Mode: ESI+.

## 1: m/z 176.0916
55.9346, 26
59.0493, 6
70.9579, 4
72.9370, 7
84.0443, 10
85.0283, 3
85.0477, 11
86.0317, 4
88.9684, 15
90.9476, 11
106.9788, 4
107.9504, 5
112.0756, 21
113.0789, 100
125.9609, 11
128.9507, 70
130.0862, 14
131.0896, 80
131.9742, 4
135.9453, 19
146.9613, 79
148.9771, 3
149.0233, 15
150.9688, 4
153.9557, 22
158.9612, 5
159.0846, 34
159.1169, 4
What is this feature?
C7H14NO4+; most likely C7H13NO4 as [M+H]+. No structure assigned. Much of the strong signal is not assigned to this ion. tR 1.9 min.

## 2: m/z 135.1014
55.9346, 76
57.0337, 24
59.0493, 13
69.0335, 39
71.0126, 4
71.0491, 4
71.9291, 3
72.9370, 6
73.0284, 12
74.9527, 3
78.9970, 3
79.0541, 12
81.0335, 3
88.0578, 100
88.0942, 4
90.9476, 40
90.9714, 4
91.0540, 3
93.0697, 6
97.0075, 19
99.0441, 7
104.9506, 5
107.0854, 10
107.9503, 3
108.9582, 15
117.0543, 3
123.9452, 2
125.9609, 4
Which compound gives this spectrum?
Ion formula probably C6H15O3+. The call may need more than this one scan. Much of the strong signal is not assigned to this ion. tR 2.0 min.

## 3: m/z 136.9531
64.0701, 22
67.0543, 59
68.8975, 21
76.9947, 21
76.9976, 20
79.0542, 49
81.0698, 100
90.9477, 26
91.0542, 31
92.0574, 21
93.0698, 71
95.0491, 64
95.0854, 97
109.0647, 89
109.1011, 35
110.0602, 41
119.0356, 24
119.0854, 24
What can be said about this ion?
Precursor loses CH2O2 to 90.9477. tR 1.9 min.

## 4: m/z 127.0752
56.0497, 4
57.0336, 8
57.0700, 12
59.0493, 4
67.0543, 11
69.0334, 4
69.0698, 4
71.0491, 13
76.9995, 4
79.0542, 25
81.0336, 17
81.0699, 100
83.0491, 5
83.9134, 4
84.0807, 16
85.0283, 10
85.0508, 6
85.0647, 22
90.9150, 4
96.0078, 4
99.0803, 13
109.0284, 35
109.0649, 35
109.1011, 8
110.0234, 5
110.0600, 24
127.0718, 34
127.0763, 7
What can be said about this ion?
Precursor loses H2O to 109.0649, C2H2O to 85.0647, CH2O2 to 81.0699, C2H6O to 81.0336. By mass alone: 109.0649 C7H9O+, 99.0803 C6H11O+, 85.0647 C5H9O+, 85.0283 C4H5O2+, 81.0699 C6H9+, 81.0336 C5H5O+, 79.0542 C6H7+, 71.0491 C4H7O+, 67.0543 C5H7+, 57.0700 C4H9+, 57.0336 C3H5O+. tR 2.0 min.

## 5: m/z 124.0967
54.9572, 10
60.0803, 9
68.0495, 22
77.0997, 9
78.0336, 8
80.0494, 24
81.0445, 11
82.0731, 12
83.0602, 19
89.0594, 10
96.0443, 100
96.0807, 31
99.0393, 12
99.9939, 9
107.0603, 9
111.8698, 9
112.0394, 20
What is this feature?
Precursor loses H2O + NH3 to 89.0594. By mass alone: 60.0803 C3H10N+. tR 2.0 min.

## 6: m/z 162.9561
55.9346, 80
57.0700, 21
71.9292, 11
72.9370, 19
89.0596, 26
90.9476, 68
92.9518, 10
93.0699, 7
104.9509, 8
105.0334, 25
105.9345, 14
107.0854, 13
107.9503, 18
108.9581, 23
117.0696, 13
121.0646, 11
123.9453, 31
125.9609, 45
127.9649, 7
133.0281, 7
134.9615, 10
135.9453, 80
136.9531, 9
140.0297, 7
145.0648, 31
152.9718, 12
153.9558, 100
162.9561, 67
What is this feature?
Likely inorganic or metal-containing ion. tR 1.9 min.

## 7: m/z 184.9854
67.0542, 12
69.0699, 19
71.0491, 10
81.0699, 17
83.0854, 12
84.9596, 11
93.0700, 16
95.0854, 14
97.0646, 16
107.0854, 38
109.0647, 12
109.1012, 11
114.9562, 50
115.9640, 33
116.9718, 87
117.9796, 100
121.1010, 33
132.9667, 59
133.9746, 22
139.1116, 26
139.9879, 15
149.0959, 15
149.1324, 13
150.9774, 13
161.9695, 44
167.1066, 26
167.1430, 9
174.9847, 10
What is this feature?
Likely inorganic or metal-containing ion. tR 1.9 min.

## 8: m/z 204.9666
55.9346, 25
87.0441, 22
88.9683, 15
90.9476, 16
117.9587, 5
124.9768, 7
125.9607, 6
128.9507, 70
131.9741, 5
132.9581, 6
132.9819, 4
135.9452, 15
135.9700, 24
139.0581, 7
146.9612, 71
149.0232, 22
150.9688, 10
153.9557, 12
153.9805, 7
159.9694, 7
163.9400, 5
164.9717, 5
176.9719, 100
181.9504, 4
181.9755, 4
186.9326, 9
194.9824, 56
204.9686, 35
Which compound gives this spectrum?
Likely inorganic or metal-containing ion. tR 1.8 min.

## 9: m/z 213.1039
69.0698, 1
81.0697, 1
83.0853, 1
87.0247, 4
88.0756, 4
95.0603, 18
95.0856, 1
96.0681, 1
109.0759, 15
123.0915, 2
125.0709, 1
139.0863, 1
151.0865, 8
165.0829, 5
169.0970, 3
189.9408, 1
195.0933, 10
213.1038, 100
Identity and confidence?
Precursor loses H2O to 195.0933. By mass alone: 151.0865 C8H11N2O+, 139.0863 C7H11N2O+, 125.0709 C6H9N2O+, 123.0915 C7H11N2+, 109.0759 C6H9N2+, 95.0603 C5H7N2+, 88.0756 C4H10NO+. tR 2.1 min.

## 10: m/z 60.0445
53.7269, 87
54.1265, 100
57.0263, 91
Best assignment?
Ion formula C2H6NO+; adduct and structure open. Possibly formed in the source. Much of the strong signal is not assigned to this ion. tR 2.1 min.

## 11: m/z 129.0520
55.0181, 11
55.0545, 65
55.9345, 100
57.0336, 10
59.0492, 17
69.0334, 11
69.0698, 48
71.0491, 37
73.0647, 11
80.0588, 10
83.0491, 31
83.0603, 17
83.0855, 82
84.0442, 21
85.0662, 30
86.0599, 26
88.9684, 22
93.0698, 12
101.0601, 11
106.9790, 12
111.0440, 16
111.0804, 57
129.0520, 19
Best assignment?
Ion formula C4H10NaO3+; adduct and structure open. This ion alone may not settle the call. tR 1.9 min.

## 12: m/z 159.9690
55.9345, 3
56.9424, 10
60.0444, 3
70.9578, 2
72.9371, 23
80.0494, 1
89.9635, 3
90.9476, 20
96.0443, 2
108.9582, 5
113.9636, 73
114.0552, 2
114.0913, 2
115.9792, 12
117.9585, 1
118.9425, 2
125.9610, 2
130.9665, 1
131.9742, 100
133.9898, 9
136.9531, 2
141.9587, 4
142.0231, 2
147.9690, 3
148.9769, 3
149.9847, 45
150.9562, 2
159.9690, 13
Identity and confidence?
Likely inorganic or metal-containing ion. tR 1.8 min.

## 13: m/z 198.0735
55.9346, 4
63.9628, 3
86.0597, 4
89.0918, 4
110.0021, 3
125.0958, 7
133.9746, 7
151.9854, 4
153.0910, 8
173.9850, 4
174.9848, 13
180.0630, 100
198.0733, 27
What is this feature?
Tentatively 2-(ethylamino)pentanedioic acid, CCNC(CCC(=O)O)C(=O)O (C7H13NO4, [M+Na]+). Likely class: Carboxylic acids and derivatives. This ion alone may not settle the call. tR 1.9 min.
Fragment ions: m/z 198.0733 C7H13NNaO4+ precursor; m/z 180.0630 C7H11NNaO3+; m/z 86.0597 C4H8NO+

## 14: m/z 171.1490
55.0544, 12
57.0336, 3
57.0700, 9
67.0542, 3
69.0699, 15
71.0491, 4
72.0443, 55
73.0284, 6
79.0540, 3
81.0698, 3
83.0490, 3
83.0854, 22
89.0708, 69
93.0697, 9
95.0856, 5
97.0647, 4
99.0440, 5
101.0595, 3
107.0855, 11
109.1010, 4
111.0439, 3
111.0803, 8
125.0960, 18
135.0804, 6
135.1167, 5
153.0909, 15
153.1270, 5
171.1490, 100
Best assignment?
C9H19N2O+; most likely C9H18N2O as [M+H]+. No structure assigned. This scan alone may not settle the call. tR 1.8 min.
Fragment ions: m/z 171.1490 C9H19N2O+ precursor; m/z 125.0960 C8H13O+; m/z 111.0803 C7H11O+; m/z 109.1010 C8H13+; m/z 107.0855 C8H11+; m/z 97.0647 C6H9O+; m/z 95.0856 C7H11+; m/z 93.0697 C7H9+; m/z 89.0708 C3H9N2O+; m/z 83.0854 C6H11+; m/z 83.0490 C5H7O+; m/z 81.0698 C6H9+; m/z 79.0540 C6H7+; m/z 72.0443 C3H6NO+; m/z 71.0491 C4H7O+; m/z 69.0699 C5H9+; m/z 67.0542 C5H7+; m/z 57.0700 C4H9+; m/z 57.0336 C3H5O+; m/z 55.0544 C4H7+
Structure candidates for C9H18N2O [M+H]+, most likely first: 20% 3-Cyclohexyl-1,1-dimethylurea, CN(C)C(=O)NC1CCCCC1; 80% not listed

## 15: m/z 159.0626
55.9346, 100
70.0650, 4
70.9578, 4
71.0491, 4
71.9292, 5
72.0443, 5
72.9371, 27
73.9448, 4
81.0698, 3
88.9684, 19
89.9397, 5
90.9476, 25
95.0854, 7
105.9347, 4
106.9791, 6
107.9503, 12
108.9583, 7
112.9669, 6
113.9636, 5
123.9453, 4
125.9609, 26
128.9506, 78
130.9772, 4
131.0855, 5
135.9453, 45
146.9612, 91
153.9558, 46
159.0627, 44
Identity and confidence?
Unassigned. tR 2.0 min.

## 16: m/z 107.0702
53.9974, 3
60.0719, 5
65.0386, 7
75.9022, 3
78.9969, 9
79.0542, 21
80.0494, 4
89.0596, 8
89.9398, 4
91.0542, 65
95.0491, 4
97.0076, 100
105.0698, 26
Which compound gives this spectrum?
C4H11O3+; most likely C4H10O3 as [M+H]+. No structure assigned. Much of the strong signal is not assigned to this ion. tR 2.0 min.

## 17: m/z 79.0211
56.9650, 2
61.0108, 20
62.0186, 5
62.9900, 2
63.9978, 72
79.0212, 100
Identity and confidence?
[M+H]+ of C2H6OS, probably Dimethyl sulfoxide, C[S+](C)[O-]. tR 1.9 min.
Fragment ions: m/z 79.0212 C2H7OS+ precursor; m/z 61.0108 C2H5S+
Structure candidates for C2H6OS [M+H]+, most likely first: 78% Dimethyl sulfoxide, C[S+](C)[O-]; 22% not listed

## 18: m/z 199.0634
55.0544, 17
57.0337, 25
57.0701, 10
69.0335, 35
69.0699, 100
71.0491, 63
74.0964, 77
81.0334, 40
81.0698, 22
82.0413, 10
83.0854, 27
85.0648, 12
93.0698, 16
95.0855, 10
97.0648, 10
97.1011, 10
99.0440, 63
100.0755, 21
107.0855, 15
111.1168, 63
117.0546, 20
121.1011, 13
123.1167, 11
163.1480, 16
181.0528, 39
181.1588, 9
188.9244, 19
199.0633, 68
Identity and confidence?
Precursor loses H2O to 181.0528. By mass alone: 107.0855 C8H11+, 97.0648 C6H9O+, 95.0855 C7H11+, 93.0698 C7H9+, 85.0648 C5H9O+, 83.0854 C6H11+, 81.0698 C6H9+, 81.0334 C5H5O+, 71.0491 C4H7O+, 69.0699 C5H9+, 69.0335 C4H5O+, 57.0701 C4H9+, 57.0337 C3H5O+, 55.0544 C4H7+. tR 1.9 min.

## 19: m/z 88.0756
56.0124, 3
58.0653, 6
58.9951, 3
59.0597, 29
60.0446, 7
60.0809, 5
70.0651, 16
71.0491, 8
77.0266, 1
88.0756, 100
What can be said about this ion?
C4H10NO+; most likely C4H9NO as [M+H]+. No structure assigned. tR 1.8 min.
Fragment ions: m/z 88.0756 C4H10NO+ precursor; m/z 71.0491 C4H7O+; m/z 70.0651 C4H8N+; m/z 60.0809 C3H10N+; m/z 60.0446 C2H6NO+; m/z 58.0653 C3H8N+
Structure candidates for C4H9NO [M+H]+, most likely first: 14% Butyramide, CCCC(N)=O; 6% Isobutyramide, CC(C)C(N)=O; 5% Morpholine, C1COCCN1; 4% 3-ethylaziridin-2-ol, CCC1NC1O; 71% not listed

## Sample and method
Organism: Komagataella phaffii
Instrument: Q Exactive HF
Study design: Untargeted LC-MS/MS metabolomics of the yeast Komagataella phaffii measured in positive ion mode on a reverse phase column. The runs are three replicate injections with no treatment groups.
Preparation in this study: Acquity HSS T3 reverse phase column (2.1 x 150 mm, 1.8 um); A: water 0.1% formic acid, B: 95% acetonitrile; Q Exactive HF, DDA, positive mode.
Method: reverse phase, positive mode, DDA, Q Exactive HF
Title: Komagataella phaffii metabolites RP ACN
